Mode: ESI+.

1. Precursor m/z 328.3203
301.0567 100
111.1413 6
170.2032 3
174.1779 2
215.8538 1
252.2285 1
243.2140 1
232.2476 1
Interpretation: The ion is C20H42NO2+. Some main peaks are unassigned, so the spectrum may be mixed. It comes off at 30.5 min.

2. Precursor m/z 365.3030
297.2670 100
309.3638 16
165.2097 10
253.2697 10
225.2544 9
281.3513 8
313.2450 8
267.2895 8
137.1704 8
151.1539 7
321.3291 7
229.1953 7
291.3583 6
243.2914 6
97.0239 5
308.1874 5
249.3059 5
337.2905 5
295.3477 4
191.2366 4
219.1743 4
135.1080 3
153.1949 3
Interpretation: Best ion formula, uncertain: C23H41O3+. This scan alone may not settle the call. It comes off at 30.7 min.

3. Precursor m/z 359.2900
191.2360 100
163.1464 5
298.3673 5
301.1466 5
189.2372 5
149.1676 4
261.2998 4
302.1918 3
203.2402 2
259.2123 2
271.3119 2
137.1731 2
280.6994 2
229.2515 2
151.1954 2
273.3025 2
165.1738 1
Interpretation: Best ion formula, uncertain: C22H40NaO2+. This ion alone may not settle the call. Some main peaks are unassigned, so the spectrum may be mixed. It comes off at 31.3 min.

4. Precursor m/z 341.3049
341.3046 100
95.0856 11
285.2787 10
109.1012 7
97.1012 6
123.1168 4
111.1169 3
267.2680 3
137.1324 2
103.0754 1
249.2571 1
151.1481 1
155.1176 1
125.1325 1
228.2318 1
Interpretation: Probably MG 18:0, C21H42O4, as [M+H-H2O]+. It comes off at 32.1 min.
Peaks:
m/z 95.0856 C7H11+
m/z 97.1012 C7H13+
m/z 103.0754 C5H11O2+
m/z 109.1012 C8H13+
m/z 111.1169 C8H15+
m/z 123.1168 C9H15+
m/z 125.1325 C9H17+
m/z 137.1324 C10H17+
m/z 151.1481 C11H19+ (C10H22O3 lost)
m/z 249.2571 C18H33+ (C3H8O3 lost)
m/z 267.2680 C18H35O+ (C3H6O2 lost)
m/z 285.2787 C18H37O2+ (C3H4O lost)
m/z 341.3046 precursor

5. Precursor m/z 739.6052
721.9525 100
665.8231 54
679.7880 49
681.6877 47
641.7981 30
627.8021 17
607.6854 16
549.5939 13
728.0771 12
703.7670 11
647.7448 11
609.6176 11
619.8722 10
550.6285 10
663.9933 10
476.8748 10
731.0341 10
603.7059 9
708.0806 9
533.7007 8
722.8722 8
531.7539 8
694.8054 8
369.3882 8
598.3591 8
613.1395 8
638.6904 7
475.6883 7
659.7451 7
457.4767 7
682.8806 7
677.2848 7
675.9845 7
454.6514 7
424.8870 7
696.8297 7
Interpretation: Best ion formula, uncertain: C42H84NaO8+. This ion alone may not settle the call. Some main peaks are unassigned, so the spectrum may be mixed. It comes off at 32.2 min.

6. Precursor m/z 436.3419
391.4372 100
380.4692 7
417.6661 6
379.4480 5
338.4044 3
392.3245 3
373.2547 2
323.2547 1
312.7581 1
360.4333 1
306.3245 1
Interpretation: Best ion formula, uncertain: C26H46NO4+. This scan alone may not settle the call. Some main peaks are unassigned, so the spectrum may be mixed. It comes off at 32.7 min.

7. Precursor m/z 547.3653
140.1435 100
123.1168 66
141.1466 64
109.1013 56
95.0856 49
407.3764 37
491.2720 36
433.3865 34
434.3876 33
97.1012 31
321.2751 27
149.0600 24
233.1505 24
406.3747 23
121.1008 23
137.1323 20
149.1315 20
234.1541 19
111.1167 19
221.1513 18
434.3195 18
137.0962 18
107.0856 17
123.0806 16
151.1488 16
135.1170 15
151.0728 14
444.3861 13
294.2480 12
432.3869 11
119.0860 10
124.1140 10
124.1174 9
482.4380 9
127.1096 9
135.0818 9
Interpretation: By mass alone: 151.1488 C11H19+, 140.1435 C9H18N+, 137.1323 C10H17+, 135.1170 C10H15+, 123.1168 C9H15+, 121.1008 C9H13+, 119.0860 C9H11+, 111.1167 C8H15+, 109.1013 C8H13+, 107.0856 C8H11+, 97.1012 C7H13+, 95.0856 C7H11+. Formula: undetermined. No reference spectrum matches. It comes off at 32.8 min.

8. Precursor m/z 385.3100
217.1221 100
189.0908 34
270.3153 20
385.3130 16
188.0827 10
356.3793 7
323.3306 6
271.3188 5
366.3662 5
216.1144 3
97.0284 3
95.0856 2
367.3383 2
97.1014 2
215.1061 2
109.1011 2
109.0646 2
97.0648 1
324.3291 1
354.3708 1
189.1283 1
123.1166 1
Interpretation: Ranked ion formulas (unconfirmed): C26H41O2+ 0.20. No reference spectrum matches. It comes off at 33.5 min.

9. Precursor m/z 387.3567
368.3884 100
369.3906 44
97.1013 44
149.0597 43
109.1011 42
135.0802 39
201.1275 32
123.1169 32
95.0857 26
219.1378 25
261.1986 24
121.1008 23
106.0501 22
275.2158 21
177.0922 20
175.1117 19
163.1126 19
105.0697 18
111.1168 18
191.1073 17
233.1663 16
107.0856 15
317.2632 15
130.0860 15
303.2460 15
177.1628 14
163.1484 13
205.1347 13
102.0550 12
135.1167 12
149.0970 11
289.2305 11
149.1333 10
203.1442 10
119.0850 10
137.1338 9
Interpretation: By mass alone: 163.1484 C12H19+, 163.1126 C11H15O+, 149.1333 C11H17+, 149.0970 C10H13O+, 135.1167 C10H15+, 123.1169 C9H15+, 121.1008 C9H13+, 119.0850 C9H11+, 111.1168 C8H15+, 109.1011 C8H13+, 107.0856 C8H11+, 106.0501 C3H8NO3+, 105.0697 C8H9+, 102.0550 C4H8NO2+, 97.1013 C7H13+, 95.0857 C7H11+. Formula: undetermined. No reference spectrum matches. It comes off at 35.1 min.

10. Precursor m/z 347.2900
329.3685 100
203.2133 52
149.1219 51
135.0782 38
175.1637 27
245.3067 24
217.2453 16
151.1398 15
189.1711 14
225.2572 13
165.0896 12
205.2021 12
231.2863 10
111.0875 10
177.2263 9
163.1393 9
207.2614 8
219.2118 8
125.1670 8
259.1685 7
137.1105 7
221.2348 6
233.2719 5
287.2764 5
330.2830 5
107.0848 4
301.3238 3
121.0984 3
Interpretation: Best ion formula, uncertain: C21H40NaO2+. This ion alone may not settle the call. Some main peaks are unassigned, so the spectrum may be mixed. It comes off at 35.4 min.

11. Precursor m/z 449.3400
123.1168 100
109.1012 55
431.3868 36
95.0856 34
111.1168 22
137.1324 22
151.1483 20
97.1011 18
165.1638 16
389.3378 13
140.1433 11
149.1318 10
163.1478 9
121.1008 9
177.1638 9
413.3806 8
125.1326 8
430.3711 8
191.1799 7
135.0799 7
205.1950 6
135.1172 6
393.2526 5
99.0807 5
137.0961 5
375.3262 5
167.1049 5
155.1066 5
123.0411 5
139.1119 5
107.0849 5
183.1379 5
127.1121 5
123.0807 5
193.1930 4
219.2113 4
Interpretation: By mass alone: 165.1638 C12H21+, 163.1478 C12H19+, 151.1483 C11H19+, 149.1318 C11H17+, 140.1433 C9H18N+, 137.1324 C10H17+, 135.1172 C10H15+, 125.1326 C9H17+, 123.1168 C9H15+, 121.1008 C9H13+, 111.1168 C8H15+, 109.1012 C8H13+, 97.1011 C7H13+, 95.0856 C7H11+. Formula: undetermined. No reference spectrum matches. It comes off at 35.7 min.

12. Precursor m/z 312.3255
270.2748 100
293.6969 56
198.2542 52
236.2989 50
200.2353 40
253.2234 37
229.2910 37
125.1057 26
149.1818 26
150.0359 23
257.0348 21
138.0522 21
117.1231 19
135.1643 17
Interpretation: Best ion formula, uncertain: C20H42NO+. Some main peaks are unassigned, so the spectrum may be mixed. It comes off at 35.8 min.

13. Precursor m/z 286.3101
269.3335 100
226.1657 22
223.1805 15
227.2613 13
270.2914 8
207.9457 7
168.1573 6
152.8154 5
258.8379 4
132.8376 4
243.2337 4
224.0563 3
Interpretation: Best ion formula, uncertain: C18H40NO+. This scan alone may not settle the call. Some main peaks are unassigned, so the spectrum may be mixed. It comes off at 36.0 min.

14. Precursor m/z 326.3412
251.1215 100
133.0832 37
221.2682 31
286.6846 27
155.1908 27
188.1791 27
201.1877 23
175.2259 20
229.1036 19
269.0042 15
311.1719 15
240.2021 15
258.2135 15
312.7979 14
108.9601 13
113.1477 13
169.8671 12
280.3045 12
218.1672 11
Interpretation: Best ion formula, uncertain: C21H44NO+. This scan alone may not settle the call. Some main peaks are unassigned, so the spectrum may be mixed. It comes off at 36.9 min.

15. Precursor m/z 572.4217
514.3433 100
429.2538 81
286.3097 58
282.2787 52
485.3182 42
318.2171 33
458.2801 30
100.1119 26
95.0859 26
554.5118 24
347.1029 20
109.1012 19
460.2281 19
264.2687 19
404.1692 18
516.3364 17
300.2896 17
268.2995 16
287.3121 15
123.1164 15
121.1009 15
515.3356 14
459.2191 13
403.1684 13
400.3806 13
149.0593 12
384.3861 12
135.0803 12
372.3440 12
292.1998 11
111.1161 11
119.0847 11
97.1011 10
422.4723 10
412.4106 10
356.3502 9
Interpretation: By mass alone: 123.1164 C9H15+, 121.1009 C9H13+, 111.1161 C8H15+, 109.1012 C8H13+, 100.1119 C6H14N+, 97.1011 C7H13+, 95.0859 C7H11+. Formula: undetermined. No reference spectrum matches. It comes off at 38.1 min.

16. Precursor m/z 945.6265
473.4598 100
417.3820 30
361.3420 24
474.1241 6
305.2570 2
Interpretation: Best ion formula, uncertain: C58H91O6P2+. This ion alone may not settle the call. It comes off at 38.7 min.

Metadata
Source: Homo sapiens
Acquired on: LTQ Orbitrap Velos
Material: primary human airway epithelial cells
Method: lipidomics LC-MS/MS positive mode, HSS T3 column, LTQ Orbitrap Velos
Treatment: mock infection
Time: 24 h
Title: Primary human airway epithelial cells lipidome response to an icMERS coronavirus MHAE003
